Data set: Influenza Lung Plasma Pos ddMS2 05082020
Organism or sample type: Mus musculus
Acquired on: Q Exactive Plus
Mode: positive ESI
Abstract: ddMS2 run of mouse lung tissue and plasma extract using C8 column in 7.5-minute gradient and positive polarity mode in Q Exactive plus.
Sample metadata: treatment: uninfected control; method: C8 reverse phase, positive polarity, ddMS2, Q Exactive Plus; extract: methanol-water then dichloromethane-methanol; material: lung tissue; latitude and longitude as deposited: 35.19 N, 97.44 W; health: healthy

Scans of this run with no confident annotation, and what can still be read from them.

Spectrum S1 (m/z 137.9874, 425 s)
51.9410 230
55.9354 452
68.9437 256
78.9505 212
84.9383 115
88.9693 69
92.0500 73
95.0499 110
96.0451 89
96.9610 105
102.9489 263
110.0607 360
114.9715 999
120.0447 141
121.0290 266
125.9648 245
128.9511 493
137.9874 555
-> Reads as inorganic or metal-containing ion.

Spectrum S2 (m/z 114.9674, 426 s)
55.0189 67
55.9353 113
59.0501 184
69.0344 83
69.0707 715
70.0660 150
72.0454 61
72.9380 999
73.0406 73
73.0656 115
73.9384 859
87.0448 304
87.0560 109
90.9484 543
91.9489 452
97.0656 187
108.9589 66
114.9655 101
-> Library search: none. No formula scored well.

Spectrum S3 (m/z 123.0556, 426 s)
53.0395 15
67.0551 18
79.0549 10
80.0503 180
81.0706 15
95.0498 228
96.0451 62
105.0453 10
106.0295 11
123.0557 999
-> The ion is C6H7N2O+. Likely class: Pyridines and derivatives.
Fragment ions: 123.0557 = C6H7N2O+ precursor; 106.0295 = C6H4NO+ (loss of NH3); 105.0453 = C6H5N2+ (loss of H2O); 96.0451 = C5H6NO+ (loss of HCN); 80.0503 = C5H6N+ (loss of HNCO); 67.0551 = C5H7+ (loss of CN2O); 53.0395 = C4H5+ (loss of C2H2N2O)

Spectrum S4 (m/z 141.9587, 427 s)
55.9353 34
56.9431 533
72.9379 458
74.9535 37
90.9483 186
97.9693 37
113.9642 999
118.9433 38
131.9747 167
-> Reads as inorganic or metal-containing ion.

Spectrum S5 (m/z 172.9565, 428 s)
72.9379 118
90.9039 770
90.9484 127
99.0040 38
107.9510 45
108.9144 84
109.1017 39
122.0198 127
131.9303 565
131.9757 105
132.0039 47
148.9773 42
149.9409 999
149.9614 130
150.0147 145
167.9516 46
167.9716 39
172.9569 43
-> Reads as inorganic or metal-containing ion.

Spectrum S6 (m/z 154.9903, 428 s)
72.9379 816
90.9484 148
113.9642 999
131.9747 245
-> Reads as inorganic or metal-containing ion.

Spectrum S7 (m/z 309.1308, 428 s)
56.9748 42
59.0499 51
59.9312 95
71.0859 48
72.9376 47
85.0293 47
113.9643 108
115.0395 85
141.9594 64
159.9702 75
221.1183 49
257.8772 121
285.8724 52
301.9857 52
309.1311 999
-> Best ion formula, uncertain: C14H22NaO6+. Another ion of the same compound would help confirm this.

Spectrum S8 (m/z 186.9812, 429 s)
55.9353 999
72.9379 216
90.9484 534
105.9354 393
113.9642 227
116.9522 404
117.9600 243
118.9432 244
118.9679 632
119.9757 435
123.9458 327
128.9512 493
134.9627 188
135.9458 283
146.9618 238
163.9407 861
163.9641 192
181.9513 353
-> Reads as inorganic or metal-containing ion.

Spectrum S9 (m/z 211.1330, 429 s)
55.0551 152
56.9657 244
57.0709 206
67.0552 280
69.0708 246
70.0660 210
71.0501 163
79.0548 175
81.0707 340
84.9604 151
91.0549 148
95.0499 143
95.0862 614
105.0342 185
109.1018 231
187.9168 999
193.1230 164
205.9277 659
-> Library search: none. No formula scored well. Precursor loses H2O to 193.1230. Low-mass fragments fit 109.1018 C8H13+, 95.0862 C7H11+, 95.0499 C6H7O+, 91.0549 C7H7+, 81.0707 C6H9+, 79.0548 C6H7+, 71.0501 C4H7O+, 69.0708 C5H9+, 67.0552 C5H7+, 57.0709 C4H9+, 55.0551 C4H7+.

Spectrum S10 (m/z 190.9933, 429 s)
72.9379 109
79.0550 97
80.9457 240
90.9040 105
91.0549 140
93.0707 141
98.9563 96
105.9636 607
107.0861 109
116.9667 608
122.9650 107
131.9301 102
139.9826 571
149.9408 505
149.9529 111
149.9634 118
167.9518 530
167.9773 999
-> Reads as inorganic or metal-containing ion.

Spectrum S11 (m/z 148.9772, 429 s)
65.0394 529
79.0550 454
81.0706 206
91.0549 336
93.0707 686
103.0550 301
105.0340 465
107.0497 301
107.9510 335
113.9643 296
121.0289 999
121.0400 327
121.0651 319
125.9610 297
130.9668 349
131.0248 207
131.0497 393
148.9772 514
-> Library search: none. No formula scored well. Precursor loses H2O to 130.9668.

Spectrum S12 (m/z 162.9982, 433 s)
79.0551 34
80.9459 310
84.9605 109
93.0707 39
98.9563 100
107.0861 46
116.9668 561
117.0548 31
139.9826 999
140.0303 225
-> Reads as inorganic or metal-containing ion. A better scan would help confirm this.

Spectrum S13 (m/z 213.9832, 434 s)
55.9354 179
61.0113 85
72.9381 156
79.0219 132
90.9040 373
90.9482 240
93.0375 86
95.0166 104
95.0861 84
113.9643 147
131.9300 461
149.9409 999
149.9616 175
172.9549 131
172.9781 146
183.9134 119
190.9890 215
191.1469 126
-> Reads as inorganic or metal-containing ion.

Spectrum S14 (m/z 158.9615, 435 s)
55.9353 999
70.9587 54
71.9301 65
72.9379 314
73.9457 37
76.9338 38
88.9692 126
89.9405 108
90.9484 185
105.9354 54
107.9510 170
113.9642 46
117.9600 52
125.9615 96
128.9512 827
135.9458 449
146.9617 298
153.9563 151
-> Reads as inorganic or metal-containing ion.

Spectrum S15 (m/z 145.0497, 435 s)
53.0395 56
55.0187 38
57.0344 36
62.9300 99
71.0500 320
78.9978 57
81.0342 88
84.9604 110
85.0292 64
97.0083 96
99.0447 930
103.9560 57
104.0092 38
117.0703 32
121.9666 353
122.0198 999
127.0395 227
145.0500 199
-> The ion is C6H9O4+.
Fragment ions: 145.0500 = C6H9O4+ precursor; 127.0395 = C6H7O3+ (loss of H2O); 99.0447 = C5H7O2+ (loss of CH2O2); 85.0292 = C4H5O2+ (loss of C2H4O2); 81.0342 = C5H5O+ (loss of CH2O2 + H2O); 71.0500 = C4H7O+ (loss of C2H2O3); 53.0395 = C4H5+ (loss of C2H4O4)

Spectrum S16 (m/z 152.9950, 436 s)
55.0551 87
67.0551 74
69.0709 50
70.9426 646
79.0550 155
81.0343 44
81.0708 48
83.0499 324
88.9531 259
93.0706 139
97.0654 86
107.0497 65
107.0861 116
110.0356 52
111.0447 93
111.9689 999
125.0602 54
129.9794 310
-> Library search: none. No formula scored well.

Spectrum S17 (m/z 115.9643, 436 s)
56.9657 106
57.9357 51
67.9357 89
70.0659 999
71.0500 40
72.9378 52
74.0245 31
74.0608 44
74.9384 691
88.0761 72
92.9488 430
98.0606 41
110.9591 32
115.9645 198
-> Reads as nickel adduct ion (NiC2H4NO+).

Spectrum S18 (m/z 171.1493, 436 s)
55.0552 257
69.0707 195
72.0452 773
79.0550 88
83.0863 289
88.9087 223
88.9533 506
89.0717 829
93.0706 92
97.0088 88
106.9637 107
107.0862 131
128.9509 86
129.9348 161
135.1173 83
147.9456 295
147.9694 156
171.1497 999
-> C9H19N2O+; most likely C9H18N2O as [M+H]+. No structure assigned.
Fragment ions: 171.1497 = C9H19N2O+ precursor; 107.0862 = C8H11+ (loss of CH8N2O); 93.0706 = C7H9+ (loss of C2H10N2O); 89.0717 = C3H9N2O+ (loss of C6H10); 83.0863 = C6H11+ (loss of C3H8N2O); 79.0550 = C6H7+ (loss of C3H12N2O); 72.0452 = C3H6NO+ (loss of C6H13N); 69.0707 = C5H9+; 55.0552 = C4H7+
Possible structures for C9H18N2O [M+H]+ (probability): 3-Cyclohexyl-1,1-dimethylurea, CN(C)C(=O)NC1CCCCC1, p=0.39; not listed, p=0.61

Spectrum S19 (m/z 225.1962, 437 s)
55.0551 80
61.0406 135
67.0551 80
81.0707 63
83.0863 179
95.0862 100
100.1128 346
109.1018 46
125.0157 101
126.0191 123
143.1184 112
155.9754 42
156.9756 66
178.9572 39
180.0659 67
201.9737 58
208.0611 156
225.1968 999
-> Likely Dicyclohexylurea, O=C(NC1CCCCC1)NC1CCCCC1 or a close isomer (C13H24N2O, [M+H]+). Likely class: Organic carbonic acids and derivatives.
Fragment ions: 225.1968 = C13H25N2O+ precursor; 143.1184 = C7H15N2O+ (loss of C6H10); 109.1018 = C8H13+; 100.1128 = C6H14N+; 95.0862 = C7H11+; 83.0863 = C6H11+; 81.0707 = C6H9+; 67.0551 = C5H7+; 55.0551 = C4H7+
Possible structures for C13H24N2O [M+H]+ (probability): Dicyclohexylurea, O=C(NC1CCCCC1)NC1CCCCC1, p=0.46; not listed, p=0.54

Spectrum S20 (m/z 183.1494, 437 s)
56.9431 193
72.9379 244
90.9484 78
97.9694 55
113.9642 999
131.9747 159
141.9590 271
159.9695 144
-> Reads as inorganic or metal-containing ion.

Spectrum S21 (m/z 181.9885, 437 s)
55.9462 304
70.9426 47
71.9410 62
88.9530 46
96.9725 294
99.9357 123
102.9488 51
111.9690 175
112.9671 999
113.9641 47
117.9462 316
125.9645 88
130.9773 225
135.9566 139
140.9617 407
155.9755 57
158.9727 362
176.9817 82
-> Reads as inorganic or metal-containing ion.

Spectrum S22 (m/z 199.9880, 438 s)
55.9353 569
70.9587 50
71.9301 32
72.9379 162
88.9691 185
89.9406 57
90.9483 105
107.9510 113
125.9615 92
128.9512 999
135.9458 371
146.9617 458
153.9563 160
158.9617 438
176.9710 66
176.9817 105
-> Reads as inorganic or metal-containing ion.

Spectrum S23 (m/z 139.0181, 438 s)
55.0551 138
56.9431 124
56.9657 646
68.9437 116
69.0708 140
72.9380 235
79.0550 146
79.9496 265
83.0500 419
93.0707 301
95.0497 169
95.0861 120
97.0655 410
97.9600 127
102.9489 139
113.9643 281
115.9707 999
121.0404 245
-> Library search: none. No formula scored well. Low-mass fragments fit 55.0551 C4H7+.

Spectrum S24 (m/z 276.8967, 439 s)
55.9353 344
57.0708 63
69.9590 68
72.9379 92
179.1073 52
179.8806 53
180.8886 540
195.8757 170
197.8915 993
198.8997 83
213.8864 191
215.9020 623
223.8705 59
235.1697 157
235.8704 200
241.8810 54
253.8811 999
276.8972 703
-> Reads as inorganic or metal-containing ion.

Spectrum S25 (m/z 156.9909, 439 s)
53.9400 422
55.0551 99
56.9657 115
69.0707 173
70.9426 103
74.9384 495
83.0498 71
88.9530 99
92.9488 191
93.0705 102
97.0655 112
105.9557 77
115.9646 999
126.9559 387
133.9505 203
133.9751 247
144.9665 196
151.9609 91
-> Reads as inorganic or metal-containing ion.
